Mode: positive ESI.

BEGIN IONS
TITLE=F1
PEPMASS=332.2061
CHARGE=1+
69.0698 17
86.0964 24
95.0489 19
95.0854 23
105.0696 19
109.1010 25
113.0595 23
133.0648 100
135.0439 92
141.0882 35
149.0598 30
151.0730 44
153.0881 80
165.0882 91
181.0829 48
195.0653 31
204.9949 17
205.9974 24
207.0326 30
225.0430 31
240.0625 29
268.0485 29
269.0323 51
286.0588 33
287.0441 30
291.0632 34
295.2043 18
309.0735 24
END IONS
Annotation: Ion formula probably C16H30NO6+. This scan alone may not settle the call. Some main peaks are unassigned, so the spectrum may be mixed. Elutes at 145 s.

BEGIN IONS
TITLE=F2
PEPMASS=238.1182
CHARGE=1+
95.0476 3
122.0597 3
125.0231 4
125.0595 3
133.0646 4 C9H9O+ (loss of C2H7N3O2)
135.0440 3
137.0595 5 C8H9O2+ (loss of C3H7N3O)
139.0390 4
139.0752 2
142.0495 4
153.0907 8 C9H13O2+ (loss of C2H3N3O)
161.0595 3
163.0733 2
164.1066 7 C10H14NO+ (loss of CH2N2O2)
178.0855 2
179.0699 2
180.1014 3
181.0856 6 C10H13O3+ (loss of CH3N3)
192.1155 4
196.0959 5 C10H14NO3+ (loss of CH2N2)
197.0807 11
198.1121 98 C10H16NO3+ (loss of CN2)
220.1077 100 C11H14N3O2+ (loss of H2O)
221.1111 6
238.1190 52 C11H16N3O3+ precursor
END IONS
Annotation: Ion formula probably C11H16N3O3+. This scan alone may not settle the call. Elutes at 148 s.

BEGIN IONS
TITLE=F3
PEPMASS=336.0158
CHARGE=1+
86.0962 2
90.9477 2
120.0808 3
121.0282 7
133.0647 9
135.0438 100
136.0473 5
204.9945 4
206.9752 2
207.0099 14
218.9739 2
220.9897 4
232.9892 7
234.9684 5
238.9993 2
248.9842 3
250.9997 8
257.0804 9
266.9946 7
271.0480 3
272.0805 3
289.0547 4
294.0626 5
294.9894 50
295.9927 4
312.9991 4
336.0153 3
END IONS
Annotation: Reads as calcium adduct ion (CaC10H15NO7Cl+). Elutes at 147 s.

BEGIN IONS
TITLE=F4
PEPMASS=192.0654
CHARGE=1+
128.0304 2
137.0358 4
146.0597 100 C9H8NO+ (loss of CH2O2)
147.0631 5
151.0386 3
174.0546 40 C10H8NO2+ (loss of H2O)
192.0633 37 C10H10NO3+ precursor
END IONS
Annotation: Likely (2-oxo-2,3-dihydro-1H-indol-3-yl)acetic acid, O=C(O)CC1C(O)=Nc2ccccc21 (C10H9NO3, [M+H]+). Class: Indoles and derivatives. Elutes at 148 s.
Possible structures for C10H9NO3 [M+H]+ (probability): (2-oxo-2,3-dihydro-1H-indol-3-yl)acetic acid, O=C(O)CC1C(O)=Nc2ccccc21: 0.77; 4-hydroxy-1,2-dihydroquinoline-2-carboxylic acid, O=C(O)C1C=C(O)c2ccccc2N1: 0.03; other: 0.20

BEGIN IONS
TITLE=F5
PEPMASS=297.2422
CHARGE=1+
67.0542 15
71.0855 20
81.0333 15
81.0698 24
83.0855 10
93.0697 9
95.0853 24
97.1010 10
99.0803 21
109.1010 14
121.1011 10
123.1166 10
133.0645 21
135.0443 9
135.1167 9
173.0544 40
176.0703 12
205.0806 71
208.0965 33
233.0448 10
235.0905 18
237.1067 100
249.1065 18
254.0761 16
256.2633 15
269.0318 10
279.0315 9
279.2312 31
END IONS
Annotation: The ion is C18H33O3+. Some main peaks are unassigned, so the spectrum may be mixed. Elutes at 147 s.

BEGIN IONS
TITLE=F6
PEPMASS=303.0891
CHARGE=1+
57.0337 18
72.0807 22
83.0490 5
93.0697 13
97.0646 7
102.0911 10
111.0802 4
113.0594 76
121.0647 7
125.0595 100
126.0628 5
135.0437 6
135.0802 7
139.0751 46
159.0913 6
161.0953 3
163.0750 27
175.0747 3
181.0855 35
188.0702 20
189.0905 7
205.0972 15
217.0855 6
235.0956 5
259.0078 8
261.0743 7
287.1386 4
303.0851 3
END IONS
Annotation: By mass alone: 159.0913 C10H11N2+, 139.0751 C8H11O2+, 135.0802 C9H11O+, 125.0595 C7H9O2+, 121.0647 C8H9O+, 113.0594 C6H9O2+, 102.0911 C5H12NO+, 97.0646 C6H9O+, 93.0697 C7H9+, 72.0807 C4H10N+, 57.0337 C3H5O+. Candidate ion formulas, none certain: C16H16ClN2O2+ (87% of fragment height). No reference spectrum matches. Elutes at 144 s.

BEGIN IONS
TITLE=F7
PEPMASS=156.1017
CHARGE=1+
55.0544 6 C4H7+ (loss of C4H7NO2)
56.9650 8
58.0653 31 C3H8N+ (loss of C5H6O2)
67.0543 13 C5H7+ (loss of C3H7NO2)
69.0698 14 C5H9+ (loss of C3H5NO2)
72.0807 11 C4H10N+ (loss of C4H4O2)
81.0697 9 C6H9+ (loss of C2H5NO2)
83.0490 4 C5H7O+ (loss of C3H7NO)
83.0854 13 C6H11+ (loss of C2H3NO2)
86.0963 100 C5H12N+ (loss of C3H2O2)
93.0697 6 C7H9+ (loss of CH5NO2)
95.0490 10 C6H7O+ (loss of C2H7NO)
95.0853 6 C7H11+ (loss of CH3NO2)
97.0283 7 C5H5O2+ (loss of C3H9N)
97.0647 12 C6H9O+ (loss of C2H5NO)
100.0392 4 C4H6NO2+ (loss of C4H8)
109.0646 7 C7H9O+ (loss of CH5NO)
109.1011 6
111.0803 11 C7H11O+ (loss of CH3NO)
113.9635 6
115.9638 5
128.1068 70 C7H14NO+ (loss of CO)
131.9739 5
137.0231 6
137.0596 6
138.0267 5
139.0751 10 C8H11O2+ (loss of NH3)
156.1016 57 C8H14NO2+ precursor
END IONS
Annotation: Tentatively Bemegride, CCC1(C)CC(=O)NC(=O)C1 or a related isomer (C8H13NO2, [M+H]+). Elutes at 148 s.
Possible structures for C8H13NO2 [M+H]+ (probability): Bemegride, CCC1(C)CC(=O)NC(=O)C1: 0.35; 3,3-diethylpyrrolidine-2,5-dione, CCC1(CC)CC(=O)NC1=O: 0.05; other: 0.60

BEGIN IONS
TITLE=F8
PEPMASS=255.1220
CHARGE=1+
99.0439 15 C5H7O2+ (loss of C8H12O3)
105.0697 13 C8H9+ (loss of C5H10O5)
113.0234 13 C5H5O3+ (loss of C8H14O2)
125.0595 24 C7H9O2+ (loss of C6H10O3)
131.0853 6 C10H11+ (loss of C3H8O5)
133.0646 100 C9H9O+ (loss of C4H10O4)
134.0679 10
135.0201 12
135.0438 21 C8H7O2+ (loss of C5H12O3)
144.0255 5
145.1009 9 C11H13+ (loss of C2H6O5)
149.0959 8 C10H13O+ (loss of C3H6O4)
151.0388 15 C8H7O3+ (loss of C5H12O2)
159.0800 11 C11H11O+ (loss of C2H8O4)
163.1111 6 C11H15O+ (loss of C2H4O4)
164.1062 6
170.0485 21
173.0957 42 C12H13O+ (loss of CH6O4)
177.0901 18 C11H13O2+ (loss of C2H6O3)
191.1062 42 C12H15O2+ (loss of CH2O2 + H2O)
201.0908 14 C13H13O2+ (loss of 3 H2O)
207.0333 18
211.0542 11
219.1008 21 C13H15O3+ (loss of 2 H2O)
221.0114 7
225.0429 20
237.1104 16
255.1190 46
END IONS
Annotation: Ion formula probably C13H19O5+. Elutes at 144 s.

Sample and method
Organism: Alternaria
Instrument: Q Exactive
Study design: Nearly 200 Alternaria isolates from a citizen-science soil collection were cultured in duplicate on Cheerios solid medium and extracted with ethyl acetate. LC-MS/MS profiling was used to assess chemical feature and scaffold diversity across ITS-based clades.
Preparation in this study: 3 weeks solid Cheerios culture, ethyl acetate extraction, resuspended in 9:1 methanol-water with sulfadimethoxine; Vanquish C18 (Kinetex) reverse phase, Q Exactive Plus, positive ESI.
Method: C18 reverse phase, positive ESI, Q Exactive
Material: fungal culture extract
Time: 3 weeks
Extract: ethyl acetate
Dataset: Chemical and Genetic Fungal Diversity
